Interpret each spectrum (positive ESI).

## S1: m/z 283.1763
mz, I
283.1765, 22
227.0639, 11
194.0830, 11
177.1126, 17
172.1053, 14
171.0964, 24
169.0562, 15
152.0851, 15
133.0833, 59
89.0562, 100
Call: Ion formula probably C12H27O7+. Much of the strong signal is not assigned to this ion. Eluted at 89 s.

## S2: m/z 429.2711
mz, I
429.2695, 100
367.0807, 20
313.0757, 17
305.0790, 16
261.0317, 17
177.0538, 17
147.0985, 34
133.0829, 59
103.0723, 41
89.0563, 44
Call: Ion formula probably C19H41O10+. A better scan would help confirm this. Much of the strong signal is not assigned to this ion. Eluted at 144 s.

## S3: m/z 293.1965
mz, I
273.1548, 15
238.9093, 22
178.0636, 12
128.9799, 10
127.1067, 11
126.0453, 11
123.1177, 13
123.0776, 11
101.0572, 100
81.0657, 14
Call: Low-mass fragments fit 123.1177 C9H15+. Ranked ion formulas (unconfirmed): C15H25N4O2+ (44% of fragment height). Eluted at 206 s.

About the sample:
Sample origin: Citrus sinensis
Instrument: maXis 4G
This injection: material: leaf; extract: ethanol (100%)
Dataset: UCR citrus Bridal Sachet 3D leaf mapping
Keywords: citrus, orange, HLB, greening, leaf
MassIVE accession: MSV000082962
